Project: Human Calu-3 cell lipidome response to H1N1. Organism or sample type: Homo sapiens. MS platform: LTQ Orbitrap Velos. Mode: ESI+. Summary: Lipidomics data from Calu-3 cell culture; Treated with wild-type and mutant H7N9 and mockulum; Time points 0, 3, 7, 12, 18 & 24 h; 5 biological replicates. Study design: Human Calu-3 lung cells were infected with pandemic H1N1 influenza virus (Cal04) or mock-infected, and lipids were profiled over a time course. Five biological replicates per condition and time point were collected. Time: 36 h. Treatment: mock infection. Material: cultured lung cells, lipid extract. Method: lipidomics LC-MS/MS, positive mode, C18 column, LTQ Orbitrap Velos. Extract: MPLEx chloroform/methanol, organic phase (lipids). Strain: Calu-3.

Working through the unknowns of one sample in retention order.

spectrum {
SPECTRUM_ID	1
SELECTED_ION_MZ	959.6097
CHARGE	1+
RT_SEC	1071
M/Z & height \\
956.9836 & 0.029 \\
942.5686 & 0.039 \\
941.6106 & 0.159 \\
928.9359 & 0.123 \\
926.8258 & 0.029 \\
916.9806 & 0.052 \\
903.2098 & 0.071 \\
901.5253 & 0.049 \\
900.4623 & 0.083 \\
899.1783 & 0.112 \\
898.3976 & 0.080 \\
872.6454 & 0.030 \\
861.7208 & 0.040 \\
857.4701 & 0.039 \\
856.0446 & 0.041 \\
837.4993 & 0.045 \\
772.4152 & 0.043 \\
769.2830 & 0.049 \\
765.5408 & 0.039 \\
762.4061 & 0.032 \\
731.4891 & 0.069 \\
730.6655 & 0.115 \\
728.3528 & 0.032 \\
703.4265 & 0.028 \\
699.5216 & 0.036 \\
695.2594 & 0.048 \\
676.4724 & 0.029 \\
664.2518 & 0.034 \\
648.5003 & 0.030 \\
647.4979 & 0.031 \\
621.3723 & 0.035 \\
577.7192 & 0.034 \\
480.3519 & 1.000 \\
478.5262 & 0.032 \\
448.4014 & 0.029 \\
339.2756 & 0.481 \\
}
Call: Probably LPE 18:1, C23H46NO7P, as [2M+H]+. Another ion of the same compound would help confirm this.
Peaks: 339.2756 C16H40N2O3P+; 772.4152 C35H68NO13P2+ loss of C11H25NO; 837.4993 C37H79N2O14P2+ loss of C9H14

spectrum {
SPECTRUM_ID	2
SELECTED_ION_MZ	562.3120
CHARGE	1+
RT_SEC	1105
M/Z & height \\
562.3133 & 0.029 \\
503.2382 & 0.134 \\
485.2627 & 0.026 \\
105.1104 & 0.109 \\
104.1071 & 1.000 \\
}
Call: Precursor loses C3H9N to 503.2382. By mass alone: 104.1071 C5H14NO+.

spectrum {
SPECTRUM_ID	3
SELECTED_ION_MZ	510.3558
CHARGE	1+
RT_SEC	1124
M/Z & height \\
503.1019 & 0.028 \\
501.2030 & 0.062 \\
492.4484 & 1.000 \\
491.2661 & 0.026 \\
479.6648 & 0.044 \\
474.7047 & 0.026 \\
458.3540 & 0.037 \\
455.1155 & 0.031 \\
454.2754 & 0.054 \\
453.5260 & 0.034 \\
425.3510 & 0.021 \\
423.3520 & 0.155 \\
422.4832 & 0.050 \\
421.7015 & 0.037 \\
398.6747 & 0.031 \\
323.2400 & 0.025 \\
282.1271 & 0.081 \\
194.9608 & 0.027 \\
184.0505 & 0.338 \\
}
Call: Ion formula probably C25H53NO7P+.

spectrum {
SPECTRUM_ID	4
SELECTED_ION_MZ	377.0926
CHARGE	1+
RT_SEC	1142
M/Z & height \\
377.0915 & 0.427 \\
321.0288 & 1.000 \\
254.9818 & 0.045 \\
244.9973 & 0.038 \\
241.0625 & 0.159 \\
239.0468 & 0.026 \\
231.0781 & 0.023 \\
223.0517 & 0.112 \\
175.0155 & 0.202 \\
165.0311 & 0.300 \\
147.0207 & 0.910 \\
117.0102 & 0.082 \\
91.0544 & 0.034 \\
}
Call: Reads as metal adduct ion.

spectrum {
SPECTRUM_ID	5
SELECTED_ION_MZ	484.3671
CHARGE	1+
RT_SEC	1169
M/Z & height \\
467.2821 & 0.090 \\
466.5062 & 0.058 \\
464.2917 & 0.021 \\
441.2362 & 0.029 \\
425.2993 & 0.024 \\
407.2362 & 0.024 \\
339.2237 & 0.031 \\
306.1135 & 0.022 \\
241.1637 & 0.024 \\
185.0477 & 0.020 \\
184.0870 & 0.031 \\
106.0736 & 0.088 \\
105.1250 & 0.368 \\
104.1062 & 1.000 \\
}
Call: Tentatively the lipid LPC O-16:0 (C24H52NO6P, [M+H]+). The selected precursor is its M+2 isotope peak.

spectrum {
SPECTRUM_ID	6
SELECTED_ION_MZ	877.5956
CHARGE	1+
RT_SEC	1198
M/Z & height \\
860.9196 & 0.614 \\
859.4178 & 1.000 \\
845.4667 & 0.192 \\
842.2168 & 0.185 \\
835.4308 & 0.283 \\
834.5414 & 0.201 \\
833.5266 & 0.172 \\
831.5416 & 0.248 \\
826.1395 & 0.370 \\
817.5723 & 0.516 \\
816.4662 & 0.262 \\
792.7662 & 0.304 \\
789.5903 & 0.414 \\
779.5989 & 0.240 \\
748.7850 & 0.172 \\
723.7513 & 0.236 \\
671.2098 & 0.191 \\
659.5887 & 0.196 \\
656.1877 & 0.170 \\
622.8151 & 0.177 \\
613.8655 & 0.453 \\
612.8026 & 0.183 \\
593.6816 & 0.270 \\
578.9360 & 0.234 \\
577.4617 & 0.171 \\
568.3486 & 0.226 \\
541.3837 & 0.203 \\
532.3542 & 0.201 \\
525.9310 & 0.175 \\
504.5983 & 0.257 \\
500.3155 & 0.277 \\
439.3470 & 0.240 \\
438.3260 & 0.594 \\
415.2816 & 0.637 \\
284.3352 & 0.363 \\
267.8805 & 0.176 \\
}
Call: Ion formula probably C48H87NaO10P+. Another ion of the same compound would help confirm this.

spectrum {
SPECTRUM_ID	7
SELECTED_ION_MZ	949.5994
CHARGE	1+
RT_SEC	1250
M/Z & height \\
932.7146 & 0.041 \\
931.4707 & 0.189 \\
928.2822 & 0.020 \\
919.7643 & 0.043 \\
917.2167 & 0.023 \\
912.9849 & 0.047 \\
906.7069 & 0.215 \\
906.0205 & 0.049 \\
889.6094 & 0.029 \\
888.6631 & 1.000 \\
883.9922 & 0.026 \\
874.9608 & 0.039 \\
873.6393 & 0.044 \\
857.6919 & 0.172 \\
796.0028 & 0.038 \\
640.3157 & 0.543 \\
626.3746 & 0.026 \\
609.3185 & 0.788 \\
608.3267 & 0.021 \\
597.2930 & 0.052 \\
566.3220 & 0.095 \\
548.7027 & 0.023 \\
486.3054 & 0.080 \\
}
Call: Ion formula probably C46H92N2NaO12P2+. Another ion of the same compound would help confirm this.

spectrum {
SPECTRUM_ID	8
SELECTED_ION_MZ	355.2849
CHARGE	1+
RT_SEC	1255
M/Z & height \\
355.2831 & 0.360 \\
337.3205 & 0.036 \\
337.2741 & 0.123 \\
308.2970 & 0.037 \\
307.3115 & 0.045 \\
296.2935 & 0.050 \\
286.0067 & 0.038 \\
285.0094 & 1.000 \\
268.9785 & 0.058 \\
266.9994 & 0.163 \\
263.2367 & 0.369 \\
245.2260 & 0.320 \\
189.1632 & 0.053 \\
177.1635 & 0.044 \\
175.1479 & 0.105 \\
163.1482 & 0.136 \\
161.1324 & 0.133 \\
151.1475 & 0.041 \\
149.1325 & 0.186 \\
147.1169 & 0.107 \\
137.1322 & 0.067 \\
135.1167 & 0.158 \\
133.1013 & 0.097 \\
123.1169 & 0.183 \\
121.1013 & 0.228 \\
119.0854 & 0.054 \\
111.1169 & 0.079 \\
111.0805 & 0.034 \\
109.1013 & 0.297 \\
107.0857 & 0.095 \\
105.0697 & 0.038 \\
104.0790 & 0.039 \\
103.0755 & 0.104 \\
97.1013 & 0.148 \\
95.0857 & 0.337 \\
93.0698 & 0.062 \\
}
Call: The ion is C21H39O4+.
Peaks: 93.0698 C7H9+; 95.0857 C7H11+; 97.1013 C7H13+; 103.0755 C5H11O2+; 107.0857 C8H11+; 109.1013 C8H13+; 111.1169 C8H15+; 119.0854 C9H11+; 121.1013 C9H13+; 123.1169 C9H15+; 133.1013 C10H13+; 135.1167 C10H15+; 137.1322 C10H17+; 147.1169 C11H15+; 149.1325 C11H17+; 151.1475 C11H19+; 161.1324 C12H17+ loss of C9H22O4; 163.1482 C12H19+ loss of C9H20O4; 175.1479 C13H19+ loss of C8H20O4; 177.1635 C13H21+ loss of C8H18O4; 189.1632 C14H21+ loss of C7H18O4; 245.2260 C18H29+ loss of C3H10O4; 263.2367 C18H31O+ loss of C3H8O3; 337.2741 C21H37O3+ loss of H2O; 355.2831 precursor

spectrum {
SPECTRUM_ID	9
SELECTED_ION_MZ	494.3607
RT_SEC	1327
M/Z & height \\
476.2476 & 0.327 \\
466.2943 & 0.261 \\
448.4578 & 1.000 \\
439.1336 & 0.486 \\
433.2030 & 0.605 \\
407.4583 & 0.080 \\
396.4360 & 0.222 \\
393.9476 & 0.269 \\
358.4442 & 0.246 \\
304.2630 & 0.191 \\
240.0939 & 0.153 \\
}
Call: The ion is C25H53NO6P+. A better scan would help confirm this.

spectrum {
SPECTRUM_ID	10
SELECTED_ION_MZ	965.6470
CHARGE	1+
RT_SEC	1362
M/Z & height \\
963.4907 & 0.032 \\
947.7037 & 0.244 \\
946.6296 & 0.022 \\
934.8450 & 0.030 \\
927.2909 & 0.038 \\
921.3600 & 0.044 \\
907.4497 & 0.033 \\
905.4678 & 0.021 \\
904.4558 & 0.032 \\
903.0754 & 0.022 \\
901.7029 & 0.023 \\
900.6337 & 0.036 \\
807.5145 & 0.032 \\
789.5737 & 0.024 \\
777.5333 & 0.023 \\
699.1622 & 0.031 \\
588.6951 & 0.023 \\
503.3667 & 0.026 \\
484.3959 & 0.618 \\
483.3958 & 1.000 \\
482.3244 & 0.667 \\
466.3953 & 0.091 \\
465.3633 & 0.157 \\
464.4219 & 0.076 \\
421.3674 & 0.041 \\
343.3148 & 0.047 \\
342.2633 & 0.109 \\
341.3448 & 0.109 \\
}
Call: Ion formula probably C46H97N2O14P2+. The selected precursor is its M+2 isotope peak.

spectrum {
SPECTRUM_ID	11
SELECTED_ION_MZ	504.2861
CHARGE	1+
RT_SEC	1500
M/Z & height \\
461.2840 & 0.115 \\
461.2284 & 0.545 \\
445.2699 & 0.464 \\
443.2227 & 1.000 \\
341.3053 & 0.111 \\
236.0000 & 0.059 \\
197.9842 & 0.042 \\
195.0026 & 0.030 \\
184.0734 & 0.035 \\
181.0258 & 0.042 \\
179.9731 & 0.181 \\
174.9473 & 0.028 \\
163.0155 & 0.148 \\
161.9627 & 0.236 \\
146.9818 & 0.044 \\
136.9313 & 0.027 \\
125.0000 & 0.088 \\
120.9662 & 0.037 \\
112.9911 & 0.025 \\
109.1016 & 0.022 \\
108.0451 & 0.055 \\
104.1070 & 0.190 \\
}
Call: By mass alone: 108.0451 C6H6NO+, 104.1070 C5H14NO+.

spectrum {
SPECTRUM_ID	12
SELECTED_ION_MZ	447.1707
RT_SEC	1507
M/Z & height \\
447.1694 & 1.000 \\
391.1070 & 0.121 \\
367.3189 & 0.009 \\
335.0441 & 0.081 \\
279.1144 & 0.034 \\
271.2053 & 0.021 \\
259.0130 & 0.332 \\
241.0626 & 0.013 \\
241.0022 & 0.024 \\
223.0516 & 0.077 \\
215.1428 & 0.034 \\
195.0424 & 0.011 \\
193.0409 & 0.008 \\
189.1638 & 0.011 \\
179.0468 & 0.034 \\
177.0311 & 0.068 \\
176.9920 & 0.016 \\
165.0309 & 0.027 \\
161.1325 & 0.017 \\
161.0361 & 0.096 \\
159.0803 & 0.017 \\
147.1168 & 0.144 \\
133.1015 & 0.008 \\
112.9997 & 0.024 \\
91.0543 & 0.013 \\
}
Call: Formula candidates: C20H33O7P2+ (97% of fragment height). Precursor loses C4H8 to 391.1070. By mass alone: 161.1325 C12H17+, 147.1168 C11H15+.

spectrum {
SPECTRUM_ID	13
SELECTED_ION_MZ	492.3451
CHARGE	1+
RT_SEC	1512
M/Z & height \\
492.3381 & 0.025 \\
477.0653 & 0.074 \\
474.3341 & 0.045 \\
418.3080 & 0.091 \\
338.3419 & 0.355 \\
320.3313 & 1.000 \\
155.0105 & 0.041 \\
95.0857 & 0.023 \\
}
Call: Probably LPE O-20:2, C25H50NO6P, as [M+H]+.
Peaks: 155.0105 C3H8O5P+; 320.3313 C22H42N+ loss of C3H9O6P; 338.3419 C22H44NO+ loss of C3H7O5P; 418.3080 C22H45NO4P+ loss of C3H6O2; 474.3341 C25H49NO5P+ loss of H2O

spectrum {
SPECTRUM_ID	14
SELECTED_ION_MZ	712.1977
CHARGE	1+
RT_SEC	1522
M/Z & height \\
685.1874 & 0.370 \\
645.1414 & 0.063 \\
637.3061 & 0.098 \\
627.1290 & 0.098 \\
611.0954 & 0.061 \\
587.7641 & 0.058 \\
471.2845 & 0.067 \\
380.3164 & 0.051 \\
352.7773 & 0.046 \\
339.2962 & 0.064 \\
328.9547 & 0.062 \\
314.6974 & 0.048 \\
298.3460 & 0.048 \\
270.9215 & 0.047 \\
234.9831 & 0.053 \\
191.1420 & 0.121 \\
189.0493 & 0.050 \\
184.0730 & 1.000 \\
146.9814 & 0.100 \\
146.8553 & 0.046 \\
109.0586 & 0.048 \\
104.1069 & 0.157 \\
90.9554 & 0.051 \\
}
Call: Precursor loses HCN to 685.1874. By mass alone: 104.1069 C5H14NO+.

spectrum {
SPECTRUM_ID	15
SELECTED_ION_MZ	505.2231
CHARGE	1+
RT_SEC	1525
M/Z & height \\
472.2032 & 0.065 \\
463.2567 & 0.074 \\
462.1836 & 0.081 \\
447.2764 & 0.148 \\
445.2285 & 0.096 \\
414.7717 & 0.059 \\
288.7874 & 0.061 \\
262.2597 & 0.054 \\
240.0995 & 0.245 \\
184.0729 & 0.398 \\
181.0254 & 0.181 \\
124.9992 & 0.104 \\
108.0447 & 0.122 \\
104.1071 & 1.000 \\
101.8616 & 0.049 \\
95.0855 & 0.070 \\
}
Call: By mass alone: 108.0447 C6H6NO+, 104.1071 C5H14NO+, 95.0855 C7H11+.

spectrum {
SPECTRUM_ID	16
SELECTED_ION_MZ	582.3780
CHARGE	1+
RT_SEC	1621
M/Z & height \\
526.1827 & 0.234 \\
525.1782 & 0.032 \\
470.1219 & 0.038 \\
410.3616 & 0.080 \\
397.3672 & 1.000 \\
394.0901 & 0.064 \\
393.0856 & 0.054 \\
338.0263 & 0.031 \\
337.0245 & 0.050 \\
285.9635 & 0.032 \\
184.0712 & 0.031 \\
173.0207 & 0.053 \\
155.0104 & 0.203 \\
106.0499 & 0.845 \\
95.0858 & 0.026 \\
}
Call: Tentatively the lipid LPS 22:0 (C28H56NO9P, [M+H]+).
Peaks: 106.0499 C3H8NO3+; 155.0104 C3H8O5P+; 173.0207 C3H10O6P+; 397.3672 C25H49O3+ loss of C3H8NO6P; 410.3616 C25H48NO3+ loss of C3H9O6P
